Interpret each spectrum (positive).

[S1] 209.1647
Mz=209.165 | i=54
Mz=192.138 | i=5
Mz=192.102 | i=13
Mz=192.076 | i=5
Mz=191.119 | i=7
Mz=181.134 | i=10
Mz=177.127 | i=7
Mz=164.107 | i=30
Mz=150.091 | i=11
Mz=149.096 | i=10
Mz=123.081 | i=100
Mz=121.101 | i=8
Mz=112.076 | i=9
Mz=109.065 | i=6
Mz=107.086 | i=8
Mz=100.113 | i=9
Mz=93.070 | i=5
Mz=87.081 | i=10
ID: Likely formula C12H20N2O ([M+H]+, ion C12H21N2O+). Elutes at 2.9 min.
Assigned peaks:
- 209.165: C12H21N2O+ precursor
- 192.138: C12H18NO+ (loss of NH3)
- 181.134: C10H17N2O+ (loss of C2H4)
- 164.107: C10H14NO+ (loss of C2H7N)
- 150.091: C9H12NO+ (loss of C3H9N)
- 149.096: C10H13O+ (loss of C2H8N2)
- 112.076: C6H10NO+ (loss of C6H11N)
- 109.065: C7H9O+
- 107.086: C8H11+
- 100.113: C6H14N+
- 93.070: C7H9+
- 87.081: C5H11O+

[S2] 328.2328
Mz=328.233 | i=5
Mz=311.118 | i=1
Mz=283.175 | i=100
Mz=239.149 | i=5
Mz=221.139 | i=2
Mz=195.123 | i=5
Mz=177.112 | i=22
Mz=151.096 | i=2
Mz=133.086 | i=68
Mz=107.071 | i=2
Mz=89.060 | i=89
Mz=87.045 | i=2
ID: Tentative composition C14H34NO7+. Elutes at 2.9 min.
Assigned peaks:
- 328.233: C14H34NO7+ precursor
- 239.149: C10H23O6+ (loss of C4H11NO)
- 195.123: C8H19O5+
- 177.112: C8H17O4+
- 133.086: C6H13O3+
- 89.060: C4H9O2+

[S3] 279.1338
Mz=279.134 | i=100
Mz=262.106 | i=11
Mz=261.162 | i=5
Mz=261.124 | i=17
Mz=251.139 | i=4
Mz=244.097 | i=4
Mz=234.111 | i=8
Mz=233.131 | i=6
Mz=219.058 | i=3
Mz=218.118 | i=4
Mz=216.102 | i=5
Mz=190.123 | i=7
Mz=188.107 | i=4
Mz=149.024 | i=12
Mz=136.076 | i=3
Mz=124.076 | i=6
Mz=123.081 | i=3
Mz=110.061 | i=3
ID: Tentative composition C14H19N2O4+. Elutes at 2.9 min.
Assigned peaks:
- 279.134: C14H19N2O4+ precursor
- 261.124: C14H17N2O3+ (loss of H2O)
- 251.139: C13H19N2O3+ (loss of CO)
- 244.097: C14H14NO3+ (loss of H2O + NH3)
- 218.118: C13H16NO2+ (loss of CH3NO2)
- 216.102: C13H14NO2+ (loss of CH5NO2)
- 190.123: C12H16NO+ (loss of C2H3NO3)
- 188.107: C12H14NO+ (loss of C2H5NO3)
- 149.024: C8H5O3+
- 136.076: C8H10NO+
- 124.076: C7H10NO+
- 110.061: C6H8NO+

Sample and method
Source given for the study: environmental samples
Acquired on: Q Exactive
Preparation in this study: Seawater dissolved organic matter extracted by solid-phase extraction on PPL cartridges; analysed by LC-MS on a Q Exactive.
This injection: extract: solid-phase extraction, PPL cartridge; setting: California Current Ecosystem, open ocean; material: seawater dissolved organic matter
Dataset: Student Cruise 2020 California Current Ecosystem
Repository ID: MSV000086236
